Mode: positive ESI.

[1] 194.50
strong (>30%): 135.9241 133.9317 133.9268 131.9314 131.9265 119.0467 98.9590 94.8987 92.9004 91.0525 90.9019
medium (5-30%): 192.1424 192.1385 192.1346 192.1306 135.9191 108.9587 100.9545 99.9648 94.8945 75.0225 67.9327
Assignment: Reads as inorganic or metal-containing ion. This scan alone may not settle the call. tR 12.9 min.

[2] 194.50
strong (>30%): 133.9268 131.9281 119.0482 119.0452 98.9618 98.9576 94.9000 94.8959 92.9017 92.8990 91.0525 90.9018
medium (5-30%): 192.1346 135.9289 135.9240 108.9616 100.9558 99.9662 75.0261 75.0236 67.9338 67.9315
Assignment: Reads as inorganic or metal-containing ion. This scan alone may not settle the call. tR 12.8 min.

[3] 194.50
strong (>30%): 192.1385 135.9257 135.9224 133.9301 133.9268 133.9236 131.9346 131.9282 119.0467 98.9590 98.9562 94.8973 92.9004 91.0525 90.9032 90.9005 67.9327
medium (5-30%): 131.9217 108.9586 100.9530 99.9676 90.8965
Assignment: Reads as inorganic or metal-containing ion. tR 12.8 min.

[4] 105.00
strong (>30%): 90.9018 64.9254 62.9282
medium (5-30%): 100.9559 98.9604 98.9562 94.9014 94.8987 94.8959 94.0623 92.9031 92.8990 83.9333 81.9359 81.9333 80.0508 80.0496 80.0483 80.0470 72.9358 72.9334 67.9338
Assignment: Reads as inorganic or metal-containing ion. tR 12.8 min.

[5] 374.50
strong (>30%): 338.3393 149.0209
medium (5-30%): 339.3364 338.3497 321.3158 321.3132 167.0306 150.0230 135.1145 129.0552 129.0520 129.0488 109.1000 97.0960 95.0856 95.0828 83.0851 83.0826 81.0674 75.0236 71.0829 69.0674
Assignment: By mass alone: 95.0856 C7H11+, 83.0851 C6H11+. tR 12.8 min.

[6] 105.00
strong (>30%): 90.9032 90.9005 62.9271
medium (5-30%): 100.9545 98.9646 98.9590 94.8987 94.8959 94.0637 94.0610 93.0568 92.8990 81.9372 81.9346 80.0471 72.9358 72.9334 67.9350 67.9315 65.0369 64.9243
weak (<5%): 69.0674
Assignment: Reads as inorganic or metal-containing ion. tR 12.8 min.

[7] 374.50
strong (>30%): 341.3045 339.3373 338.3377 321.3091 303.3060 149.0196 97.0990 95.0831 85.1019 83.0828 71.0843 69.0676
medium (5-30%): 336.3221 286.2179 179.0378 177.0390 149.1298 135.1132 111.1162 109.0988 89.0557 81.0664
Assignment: By mass alone: 135.1132 C5H15N2O2+. tR 12.8 min.

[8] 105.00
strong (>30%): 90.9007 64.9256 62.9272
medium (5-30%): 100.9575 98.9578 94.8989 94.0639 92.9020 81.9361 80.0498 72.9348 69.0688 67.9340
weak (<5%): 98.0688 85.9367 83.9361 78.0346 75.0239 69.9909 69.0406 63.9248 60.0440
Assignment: Reads as inorganic or metal-containing ion. tR 12.8 min.

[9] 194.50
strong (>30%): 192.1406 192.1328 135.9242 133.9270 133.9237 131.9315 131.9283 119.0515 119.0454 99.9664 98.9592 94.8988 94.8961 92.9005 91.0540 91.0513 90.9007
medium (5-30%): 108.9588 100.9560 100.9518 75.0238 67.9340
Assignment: Reads as inorganic or metal-containing ion. This scan alone may not settle the call. tR 12.8 min.

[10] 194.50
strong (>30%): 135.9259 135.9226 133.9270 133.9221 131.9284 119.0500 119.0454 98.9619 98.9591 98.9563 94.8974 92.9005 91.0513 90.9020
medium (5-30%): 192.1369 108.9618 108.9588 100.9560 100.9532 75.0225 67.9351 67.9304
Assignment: Reads as inorganic or metal-containing ion. This scan alone may not settle the call. tR 12.8 min.

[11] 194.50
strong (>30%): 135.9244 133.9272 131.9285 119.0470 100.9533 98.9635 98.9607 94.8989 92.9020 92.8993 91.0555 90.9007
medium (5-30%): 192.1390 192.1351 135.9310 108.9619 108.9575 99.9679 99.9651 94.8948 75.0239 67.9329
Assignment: Reads as inorganic or metal-containing ion. This scan alone may not settle the call. tR 12.8 min.

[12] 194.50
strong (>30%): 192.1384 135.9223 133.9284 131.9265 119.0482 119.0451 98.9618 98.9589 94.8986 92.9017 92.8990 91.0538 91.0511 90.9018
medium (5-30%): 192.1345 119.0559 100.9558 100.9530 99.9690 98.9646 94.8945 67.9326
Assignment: Reads as inorganic or metal-containing ion. This scan alone may not settle the call. tR 12.8 min.

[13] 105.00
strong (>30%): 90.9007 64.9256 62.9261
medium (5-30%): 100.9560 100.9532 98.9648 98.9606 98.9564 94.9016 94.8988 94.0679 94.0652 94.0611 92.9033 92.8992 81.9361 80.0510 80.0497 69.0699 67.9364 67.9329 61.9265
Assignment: Reads as inorganic or metal-containing ion. tR 12.9 min.

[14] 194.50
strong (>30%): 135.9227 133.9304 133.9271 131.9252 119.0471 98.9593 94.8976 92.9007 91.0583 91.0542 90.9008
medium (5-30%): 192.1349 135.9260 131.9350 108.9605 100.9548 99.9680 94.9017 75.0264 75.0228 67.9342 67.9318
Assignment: Reads as inorganic or metal-containing ion. tR 12.9 min.

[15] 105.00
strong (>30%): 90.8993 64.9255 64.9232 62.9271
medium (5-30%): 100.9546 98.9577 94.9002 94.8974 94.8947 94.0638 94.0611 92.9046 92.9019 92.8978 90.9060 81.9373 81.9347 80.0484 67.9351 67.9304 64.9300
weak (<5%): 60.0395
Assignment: Reads as inorganic or metal-containing ion. tR 12.8 min.

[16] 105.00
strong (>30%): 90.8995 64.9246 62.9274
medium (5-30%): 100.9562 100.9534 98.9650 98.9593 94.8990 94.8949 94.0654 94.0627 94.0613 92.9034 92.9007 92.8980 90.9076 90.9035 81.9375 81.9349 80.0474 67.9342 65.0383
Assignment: Reads as inorganic or metal-containing ion. tR 12.9 min.

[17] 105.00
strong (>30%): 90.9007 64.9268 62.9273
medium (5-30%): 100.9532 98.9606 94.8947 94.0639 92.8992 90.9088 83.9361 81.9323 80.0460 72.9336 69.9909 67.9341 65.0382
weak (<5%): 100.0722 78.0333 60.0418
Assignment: Reads as inorganic or metal-containing ion. tR 12.9 min.

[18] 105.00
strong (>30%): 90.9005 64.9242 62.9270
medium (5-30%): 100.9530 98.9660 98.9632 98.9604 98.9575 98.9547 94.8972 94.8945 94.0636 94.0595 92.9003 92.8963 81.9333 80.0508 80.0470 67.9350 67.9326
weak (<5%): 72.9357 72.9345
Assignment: Reads as inorganic or metal-containing ion. tR 12.8 min.

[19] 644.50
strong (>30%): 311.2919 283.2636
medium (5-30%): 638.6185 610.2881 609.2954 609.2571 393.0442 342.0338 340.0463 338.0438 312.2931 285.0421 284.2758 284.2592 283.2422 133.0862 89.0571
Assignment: By mass alone: 133.0862 C6H13O3+. tR 12.9 min.

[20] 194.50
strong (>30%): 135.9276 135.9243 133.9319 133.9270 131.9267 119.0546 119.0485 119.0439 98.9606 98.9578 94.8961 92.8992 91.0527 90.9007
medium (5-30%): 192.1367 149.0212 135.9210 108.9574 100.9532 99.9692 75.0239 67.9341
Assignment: Reads as inorganic or metal-containing ion. This scan alone may not settle the call. tR 12.9 min.

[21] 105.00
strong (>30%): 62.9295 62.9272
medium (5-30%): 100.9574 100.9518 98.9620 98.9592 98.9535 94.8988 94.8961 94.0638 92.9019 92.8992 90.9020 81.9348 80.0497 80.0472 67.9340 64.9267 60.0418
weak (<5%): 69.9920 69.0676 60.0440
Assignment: Reads as inorganic or metal-containing ion. tR 12.8 min.

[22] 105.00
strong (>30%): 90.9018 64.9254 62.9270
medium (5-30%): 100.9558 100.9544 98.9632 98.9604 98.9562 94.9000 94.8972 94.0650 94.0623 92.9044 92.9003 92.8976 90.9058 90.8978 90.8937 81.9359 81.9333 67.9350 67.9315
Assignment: Reads as inorganic or metal-containing ion. tR 12.8 min.

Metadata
Species named by the depositors: Water
Study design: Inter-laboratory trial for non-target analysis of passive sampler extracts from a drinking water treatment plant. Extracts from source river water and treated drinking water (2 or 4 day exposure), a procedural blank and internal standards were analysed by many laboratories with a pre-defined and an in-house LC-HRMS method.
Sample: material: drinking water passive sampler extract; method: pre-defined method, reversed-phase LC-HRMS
